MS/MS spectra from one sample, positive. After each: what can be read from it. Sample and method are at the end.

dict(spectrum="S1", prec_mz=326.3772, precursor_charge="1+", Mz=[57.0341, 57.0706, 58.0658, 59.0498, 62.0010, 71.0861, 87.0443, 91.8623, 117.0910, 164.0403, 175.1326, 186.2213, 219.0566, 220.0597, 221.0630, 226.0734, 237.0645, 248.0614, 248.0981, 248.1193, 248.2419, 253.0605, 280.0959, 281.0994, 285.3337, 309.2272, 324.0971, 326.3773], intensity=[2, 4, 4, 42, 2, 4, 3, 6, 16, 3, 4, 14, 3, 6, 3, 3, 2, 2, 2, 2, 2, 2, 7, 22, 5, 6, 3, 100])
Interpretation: Best ion formula, uncertain: C22H48N+. RT 2.7 min. CE 35.

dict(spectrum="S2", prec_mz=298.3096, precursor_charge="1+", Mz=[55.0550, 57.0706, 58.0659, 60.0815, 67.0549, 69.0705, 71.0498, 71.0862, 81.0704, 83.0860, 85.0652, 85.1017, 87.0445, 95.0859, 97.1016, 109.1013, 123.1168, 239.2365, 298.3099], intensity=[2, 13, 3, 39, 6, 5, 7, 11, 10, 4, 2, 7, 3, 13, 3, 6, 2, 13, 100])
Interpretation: C19H40NO+; most likely C19H40NO as [M]+. No structure assigned. Estimated probability 0.76. RT 2.8 min. CE 35.
Peak assignments: 55.0550 C4H7+; 57.0706 C4H9+; 58.0659 C3H8N+; 60.0815 C3H10N+; 67.0549 C5H7+; 69.0705 C5H9+; 71.0498 C4H7O+; 71.0862 C5H11+; 81.0704 C6H9+; 83.0860 C6H11+; 85.0652 C5H9O+; 85.1017 C6H13+; 95.0859 C7H11+; 97.1016 C7H13+; 109.1013 C8H13+; 123.1168 C9H15+; 239.2365 C16H31O+ loss of C3H9N; 298.3099 C19H40NO+ (precursor)
Ranked candidates for C19H40NO [M]+: CCCCCCCCCCCCC(=O)CCC[N+](C)(C)C (in silico) (0.15); trimethyl(5-oxohexadecyl)azanium, CCCCCCCCCCCC(=O)CCCC[N+](C)(C)C (0.05); other (0.80)

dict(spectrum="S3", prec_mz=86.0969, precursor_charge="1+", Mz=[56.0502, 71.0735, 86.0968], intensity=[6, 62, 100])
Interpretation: Best ion formula, uncertain: C5H12N+. Estimated probability 0.84. RT 2.8 min. CE 35.
Peak assignments: 56.0502 C3H6N+ loss of C2H6; 86.0968 C5H12N+ (precursor)
Ranked candidates: n,n,n-trimethylethenaminium, C=C[N+](C)(C)C as [M]+ (0.17); diethyl(methanidylidene)azanium, [CH-]=[N+](CC)CC as [M+H]+ (0.07); N-ethenyl-N-methylethanamine, C=CN(C)CC as [M+H]+ (0.03); other (0.73)

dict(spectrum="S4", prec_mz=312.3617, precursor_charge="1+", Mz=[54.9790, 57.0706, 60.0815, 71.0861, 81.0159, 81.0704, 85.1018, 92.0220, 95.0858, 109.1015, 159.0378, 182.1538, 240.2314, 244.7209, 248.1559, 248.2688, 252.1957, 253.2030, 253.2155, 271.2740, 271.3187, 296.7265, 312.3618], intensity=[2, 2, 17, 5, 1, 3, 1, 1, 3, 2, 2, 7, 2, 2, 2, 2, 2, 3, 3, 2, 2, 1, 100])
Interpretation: [M]+ of C21H46N; a weak lead is trimethyl(octadecyl)azanium, CCCCCCCCCCCCCCCCCC[N+](C)(C)C or something close to it. RT 2.6 min. CE 35.

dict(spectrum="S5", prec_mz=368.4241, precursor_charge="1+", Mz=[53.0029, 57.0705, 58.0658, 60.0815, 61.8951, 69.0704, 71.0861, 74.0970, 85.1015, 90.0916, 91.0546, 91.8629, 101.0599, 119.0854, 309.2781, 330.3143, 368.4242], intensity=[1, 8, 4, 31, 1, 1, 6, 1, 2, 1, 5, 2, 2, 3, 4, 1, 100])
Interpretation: [M]+ of C25H54N; probably docosyl(trimethyl)azanium, CCCCCCCCCCCCCCCCCCCCCC[N+](C)(C)C or a near isomer. Class: Organonitrogen compounds. Estimated probability 0.73. RT 2.7 min. CE 35.
Peak assignments: 57.0705 C4H9+; 58.0658 C3H8N+; 60.0815 C3H10N+; 69.0704 C5H9+; 71.0861 C5H11+; 85.1015 C6H13+; 368.4242 C25H54N+ (precursor)
Ranked candidates for C25H54N [M]+: docosyl(trimethyl)azanium, CCCCCCCCCCCCCCCCCCCCCC[N+](C)(C)C (0.73); other (0.27)

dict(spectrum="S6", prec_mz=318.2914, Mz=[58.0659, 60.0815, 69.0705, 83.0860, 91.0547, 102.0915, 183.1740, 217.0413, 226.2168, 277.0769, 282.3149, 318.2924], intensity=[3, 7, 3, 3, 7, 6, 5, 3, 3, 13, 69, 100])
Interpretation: Mass differences fit HCl to 282.3149. By mass alone: 102.0915 C5H12NO+, 91.0547 C7H7+. RT 2.8 min. CE 35.

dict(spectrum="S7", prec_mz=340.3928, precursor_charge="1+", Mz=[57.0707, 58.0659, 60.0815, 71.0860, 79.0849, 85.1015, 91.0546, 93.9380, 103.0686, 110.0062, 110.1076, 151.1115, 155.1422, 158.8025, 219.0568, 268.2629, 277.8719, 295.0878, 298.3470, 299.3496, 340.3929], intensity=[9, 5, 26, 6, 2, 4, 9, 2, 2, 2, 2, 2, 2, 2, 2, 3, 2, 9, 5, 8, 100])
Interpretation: Best ion formula, uncertain: C23H50N+. Estimated probability 0.86. RT 2.6 min. CE 35.
Peak assignments: 57.0707 C4H9+; 58.0659 C3H8N+; 60.0815 C3H10N+; 71.0860 C5H11+; 85.1015 C6H13+; 298.3470 C20H44N+ loss of C3H6; 340.3929 C23H50N+ (precursor)
Ranked candidates for C23H50N [M]+: Eicosyltrimethylammonium, CCCCCCCCCCCCCCCCCCCC[N+](C)(C)C (0.13); other (0.87)

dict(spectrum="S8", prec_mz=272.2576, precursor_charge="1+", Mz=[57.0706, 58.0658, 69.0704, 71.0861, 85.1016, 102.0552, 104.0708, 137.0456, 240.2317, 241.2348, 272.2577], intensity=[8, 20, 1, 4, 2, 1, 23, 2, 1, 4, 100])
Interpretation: [M+H]+ of C16H33NO2; probably 2-(Dodecyldimethylammonio)acetate, CCCCCCCCCCCC[N+](C)(C)CC(=O)[O-] or a near isomer. Estimated probability 0.82. RT 2.7 min. CE 35.
Peak assignments: 57.0706 C4H9+; 58.0658 C3H8N+; 71.0861 C5H11+; 85.1016 C6H13+; 102.0552 C4H8NO2+; 104.0708 C4H10NO2+; 240.2317 C15H30NO+ loss of CH4O; 272.2577 C16H34NO2+ (precursor)
Ranked candidates for C16H33NO2 [M+H]+: 2-(Dodecyldimethylammonio)acetate, CCCCCCCCCCCC[N+](C)(C)CC(=O)[O-] (0.82); other (0.18)

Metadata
Mass spectrometer: Thermo Q Exactive Orbitrap
Run type: pooled QC
Sample: material: Eye tissue; chromatography: HILIC; Thermo Accucore Amide HILIC (150 x 2.1mm, 2.6um)
Project: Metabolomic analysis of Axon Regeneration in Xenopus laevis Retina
